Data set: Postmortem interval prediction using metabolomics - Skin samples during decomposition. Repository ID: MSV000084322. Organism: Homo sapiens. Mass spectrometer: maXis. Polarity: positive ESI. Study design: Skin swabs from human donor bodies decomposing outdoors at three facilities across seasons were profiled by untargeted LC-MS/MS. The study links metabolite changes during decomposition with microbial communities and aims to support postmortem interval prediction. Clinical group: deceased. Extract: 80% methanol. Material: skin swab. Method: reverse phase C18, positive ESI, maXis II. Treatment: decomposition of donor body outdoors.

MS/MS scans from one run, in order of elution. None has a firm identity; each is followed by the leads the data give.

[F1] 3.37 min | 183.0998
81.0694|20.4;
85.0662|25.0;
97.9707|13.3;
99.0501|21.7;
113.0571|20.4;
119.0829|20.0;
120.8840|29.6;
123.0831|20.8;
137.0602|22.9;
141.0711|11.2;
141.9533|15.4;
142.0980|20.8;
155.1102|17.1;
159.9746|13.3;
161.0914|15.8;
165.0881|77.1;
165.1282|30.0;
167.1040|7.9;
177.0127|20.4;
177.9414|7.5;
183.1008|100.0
Composition C10H15O3+; not identified further. A better scan would help confirm this.

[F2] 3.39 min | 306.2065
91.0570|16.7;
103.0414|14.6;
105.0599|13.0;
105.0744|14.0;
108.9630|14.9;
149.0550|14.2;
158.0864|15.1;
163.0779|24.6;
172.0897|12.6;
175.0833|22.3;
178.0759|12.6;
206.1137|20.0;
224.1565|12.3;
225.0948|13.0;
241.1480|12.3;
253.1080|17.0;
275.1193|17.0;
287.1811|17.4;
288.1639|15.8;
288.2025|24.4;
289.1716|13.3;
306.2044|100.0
Best ion formula, uncertain: C18H28NO3+. A better scan would help confirm this. Some main peaks are unassigned, so the spectrum may be mixed.

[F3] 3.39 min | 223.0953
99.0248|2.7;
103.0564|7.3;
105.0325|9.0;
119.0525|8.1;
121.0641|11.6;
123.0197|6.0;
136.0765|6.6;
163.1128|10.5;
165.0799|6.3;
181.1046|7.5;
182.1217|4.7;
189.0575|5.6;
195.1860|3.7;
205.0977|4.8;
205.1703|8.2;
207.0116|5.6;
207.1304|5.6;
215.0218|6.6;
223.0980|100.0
Best ion formula, uncertain: C12H15O4+. A better scan would help confirm this.

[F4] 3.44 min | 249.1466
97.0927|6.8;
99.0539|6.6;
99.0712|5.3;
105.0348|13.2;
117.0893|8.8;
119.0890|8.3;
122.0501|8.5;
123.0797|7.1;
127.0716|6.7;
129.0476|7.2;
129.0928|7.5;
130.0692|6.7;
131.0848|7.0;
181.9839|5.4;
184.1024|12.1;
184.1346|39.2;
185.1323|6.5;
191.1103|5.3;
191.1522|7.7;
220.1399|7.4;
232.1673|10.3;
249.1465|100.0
Best ion formula, uncertain: C15H21O3+. A better scan would help confirm this.

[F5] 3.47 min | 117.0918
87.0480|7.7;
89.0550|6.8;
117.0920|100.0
Composition C6H13O2+; not identified further. A better scan would help confirm this.

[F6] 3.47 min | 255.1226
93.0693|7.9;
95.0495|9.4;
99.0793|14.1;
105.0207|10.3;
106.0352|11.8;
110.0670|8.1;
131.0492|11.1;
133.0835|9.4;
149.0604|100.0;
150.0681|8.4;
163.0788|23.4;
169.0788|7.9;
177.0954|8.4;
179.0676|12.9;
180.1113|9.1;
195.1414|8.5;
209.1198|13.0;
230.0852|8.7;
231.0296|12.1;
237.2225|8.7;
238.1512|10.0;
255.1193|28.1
Best ion formula, uncertain: C13H19O5+.
Fragment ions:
93.0693 = C7H9+
95.0495 = C6H7O+
99.0793 = C6H11O+
131.0492 = C9H7O+
149.0604 = C9H9O2+
Possible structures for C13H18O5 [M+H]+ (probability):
2-[2-(2-hydroxyethoxy)ethoxy]ethyl benzoate, O=C(OCCOCCOCCO)c1ccccc1, p=13%
CCOC(=O)C(O)c1cc(C)c(C)c(O)c1OC, p=5%
CCOC(=O)C(O)c1cc(C)c(O)c(OC)c1C, p=4%
something else, p=78%

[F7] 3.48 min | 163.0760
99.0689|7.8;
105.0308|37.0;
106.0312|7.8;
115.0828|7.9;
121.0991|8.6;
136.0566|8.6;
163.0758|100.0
Composition C10H11O2+; not identified further. A better scan would help confirm this.

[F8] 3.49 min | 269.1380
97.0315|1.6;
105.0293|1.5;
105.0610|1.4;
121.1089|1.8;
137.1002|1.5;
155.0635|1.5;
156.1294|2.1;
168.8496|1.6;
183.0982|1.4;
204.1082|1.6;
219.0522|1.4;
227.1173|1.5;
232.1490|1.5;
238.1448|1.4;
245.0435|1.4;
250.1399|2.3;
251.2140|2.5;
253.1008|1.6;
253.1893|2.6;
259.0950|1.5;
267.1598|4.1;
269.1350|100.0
Best ion formula, uncertain: C12H22NaO5+. Another ion of the same compound would help confirm this.

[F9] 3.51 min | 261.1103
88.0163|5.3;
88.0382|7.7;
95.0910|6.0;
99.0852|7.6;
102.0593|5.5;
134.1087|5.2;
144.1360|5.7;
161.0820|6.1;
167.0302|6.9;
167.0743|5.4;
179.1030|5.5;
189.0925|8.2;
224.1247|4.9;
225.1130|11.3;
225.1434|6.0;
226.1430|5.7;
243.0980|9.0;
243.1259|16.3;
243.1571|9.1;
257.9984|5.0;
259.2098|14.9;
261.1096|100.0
Best ion formula, uncertain: C13H18NaO4+. Another ion of the same compound would help confirm this.

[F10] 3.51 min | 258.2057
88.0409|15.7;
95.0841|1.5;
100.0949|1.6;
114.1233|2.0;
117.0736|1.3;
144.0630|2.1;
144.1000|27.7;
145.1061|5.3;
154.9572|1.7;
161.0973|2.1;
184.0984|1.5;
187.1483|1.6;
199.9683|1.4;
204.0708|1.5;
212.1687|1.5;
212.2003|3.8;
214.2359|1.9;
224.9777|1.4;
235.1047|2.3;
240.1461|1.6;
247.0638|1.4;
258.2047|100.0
Best ion formula, uncertain: C14H28NO3+.

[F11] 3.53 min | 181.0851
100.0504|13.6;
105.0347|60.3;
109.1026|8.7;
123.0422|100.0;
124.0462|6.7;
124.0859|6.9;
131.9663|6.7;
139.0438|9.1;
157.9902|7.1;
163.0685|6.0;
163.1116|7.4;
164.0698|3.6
Best ion formula, uncertain: C10H13O3+.

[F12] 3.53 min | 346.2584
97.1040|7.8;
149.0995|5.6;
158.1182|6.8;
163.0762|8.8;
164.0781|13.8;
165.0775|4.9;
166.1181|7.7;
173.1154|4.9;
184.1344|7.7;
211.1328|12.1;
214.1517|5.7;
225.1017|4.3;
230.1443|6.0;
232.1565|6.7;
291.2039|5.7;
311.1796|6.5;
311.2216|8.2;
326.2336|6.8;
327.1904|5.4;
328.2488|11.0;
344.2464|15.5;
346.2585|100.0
Best ion formula, uncertain: C18H36NO5+. A better scan would help confirm this.

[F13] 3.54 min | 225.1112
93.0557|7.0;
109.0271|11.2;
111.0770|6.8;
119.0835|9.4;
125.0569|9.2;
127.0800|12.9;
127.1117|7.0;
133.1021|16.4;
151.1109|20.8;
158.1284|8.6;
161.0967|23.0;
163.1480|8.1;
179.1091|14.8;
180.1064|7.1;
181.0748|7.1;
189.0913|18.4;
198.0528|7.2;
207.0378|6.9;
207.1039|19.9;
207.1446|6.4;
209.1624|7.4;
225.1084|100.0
Mass differences fit 2 H2O to 189.0913, CH2O2 + H2O to 161.0967, C2H2O3 to 151.1109. Candidate ion formulas, none certain: C12H17O4+ 0.90. The first would be C12H16O4 as [M+H]+. Under C12H17O4+: peaks explained: 207.1039 C12H15O3+, 189.0913 C12H13O2+, 161.0967 C11H13O+, 151.1109 C10H15O+, 133.1021 C10H13+, 127.1117 C8H15O+, 109.0271 C6H5O2+, 93.0557 C3H9O3+.

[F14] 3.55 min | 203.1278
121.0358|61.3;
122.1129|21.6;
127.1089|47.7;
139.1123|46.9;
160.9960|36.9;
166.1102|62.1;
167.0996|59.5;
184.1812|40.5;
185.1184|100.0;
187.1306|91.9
Mass differences fit H2O to 185.1184, CH2O2 + H2O to 139.1123.

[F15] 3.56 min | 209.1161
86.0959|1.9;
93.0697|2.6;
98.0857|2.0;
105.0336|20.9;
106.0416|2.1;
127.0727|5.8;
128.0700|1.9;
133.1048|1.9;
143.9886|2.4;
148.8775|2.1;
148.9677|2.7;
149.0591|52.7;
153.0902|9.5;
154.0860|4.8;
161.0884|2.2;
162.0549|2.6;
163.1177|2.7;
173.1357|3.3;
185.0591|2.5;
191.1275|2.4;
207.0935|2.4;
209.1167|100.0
Ion C12H17O3+, likely [M+H]+ of C12H16O3; structure open.
Fragment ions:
93.0697 = C7H9+
105.0336 = C7H5O+
149.0591 = C9H9O2+ (loss of C3H8O)
153.0902 = C9H13O2+ (loss of C3H4O)
209.1167 = precursor

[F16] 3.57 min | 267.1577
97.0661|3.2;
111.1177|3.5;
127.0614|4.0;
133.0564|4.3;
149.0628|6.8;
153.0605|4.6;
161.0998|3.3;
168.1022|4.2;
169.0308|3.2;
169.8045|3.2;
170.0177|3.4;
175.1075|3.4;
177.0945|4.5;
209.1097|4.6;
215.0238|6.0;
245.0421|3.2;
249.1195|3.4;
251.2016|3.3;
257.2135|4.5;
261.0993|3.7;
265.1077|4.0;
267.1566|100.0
Composition C15H23O4+; not identified further. A better scan would help confirm this.

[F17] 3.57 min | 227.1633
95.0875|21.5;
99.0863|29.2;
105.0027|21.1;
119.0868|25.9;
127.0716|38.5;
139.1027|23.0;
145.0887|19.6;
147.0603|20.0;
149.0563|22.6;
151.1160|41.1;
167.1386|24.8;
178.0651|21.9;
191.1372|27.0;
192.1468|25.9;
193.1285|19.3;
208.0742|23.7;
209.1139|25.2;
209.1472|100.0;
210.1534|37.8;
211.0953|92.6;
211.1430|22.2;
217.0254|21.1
Best ion formula, uncertain: C13H23O3+. A better scan would help confirm this. Some main peaks are unassigned, so the spectrum may be mixed.

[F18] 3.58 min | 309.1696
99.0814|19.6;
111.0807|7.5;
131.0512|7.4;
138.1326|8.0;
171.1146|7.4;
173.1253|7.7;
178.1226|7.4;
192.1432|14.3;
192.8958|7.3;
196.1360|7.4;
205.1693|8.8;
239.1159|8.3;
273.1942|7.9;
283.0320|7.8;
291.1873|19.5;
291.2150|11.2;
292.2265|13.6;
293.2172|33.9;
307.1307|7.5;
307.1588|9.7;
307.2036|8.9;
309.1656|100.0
Mass differences fit HCl to 273.1942.

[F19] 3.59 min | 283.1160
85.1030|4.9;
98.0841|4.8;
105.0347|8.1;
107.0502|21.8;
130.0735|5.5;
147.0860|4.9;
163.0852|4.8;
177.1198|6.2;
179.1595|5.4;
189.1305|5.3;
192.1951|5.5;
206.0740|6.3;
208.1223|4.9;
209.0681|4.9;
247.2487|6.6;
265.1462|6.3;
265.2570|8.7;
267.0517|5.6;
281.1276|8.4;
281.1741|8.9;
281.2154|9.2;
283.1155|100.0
Best ion formula, uncertain: C12H20NaO6+. Another ion of the same compound would help confirm this.

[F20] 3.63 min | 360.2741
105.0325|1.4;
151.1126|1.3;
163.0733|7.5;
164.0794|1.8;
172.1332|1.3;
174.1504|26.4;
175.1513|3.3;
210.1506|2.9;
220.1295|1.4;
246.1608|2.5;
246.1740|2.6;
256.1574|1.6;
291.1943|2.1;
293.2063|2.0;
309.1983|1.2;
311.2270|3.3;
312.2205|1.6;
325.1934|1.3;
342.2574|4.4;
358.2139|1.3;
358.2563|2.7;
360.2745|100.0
Candidate ion formulas, none certain: C19H38NO5+ 0.30.

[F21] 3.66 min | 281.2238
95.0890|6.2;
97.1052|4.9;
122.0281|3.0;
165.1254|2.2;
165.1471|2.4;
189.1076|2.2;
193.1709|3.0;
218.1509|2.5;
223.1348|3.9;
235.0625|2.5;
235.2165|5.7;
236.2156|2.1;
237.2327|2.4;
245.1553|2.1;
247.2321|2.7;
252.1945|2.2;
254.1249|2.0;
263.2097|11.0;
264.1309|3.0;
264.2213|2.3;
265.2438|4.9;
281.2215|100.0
Best ion formula, uncertain: C16H29N2O2+. A better scan would help confirm this.

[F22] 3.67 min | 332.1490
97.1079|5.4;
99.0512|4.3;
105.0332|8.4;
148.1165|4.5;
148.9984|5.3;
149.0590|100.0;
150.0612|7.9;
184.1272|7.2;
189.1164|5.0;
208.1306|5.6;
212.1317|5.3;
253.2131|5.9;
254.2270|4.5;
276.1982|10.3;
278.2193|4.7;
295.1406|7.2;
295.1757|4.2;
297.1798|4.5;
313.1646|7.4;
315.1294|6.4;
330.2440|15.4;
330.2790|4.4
Composition C18H22NO5+; not identified further. A better scan would help confirm this.
Fragment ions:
105.0332 = C7H5O+
149.0590 = C9H9O2+
Possible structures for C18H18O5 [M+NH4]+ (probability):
Diethylene glycol dibenzoate, O=C(OCCOCCOC(=O)c1ccccc1)c1ccccc1, p=30%
something else, p=70%
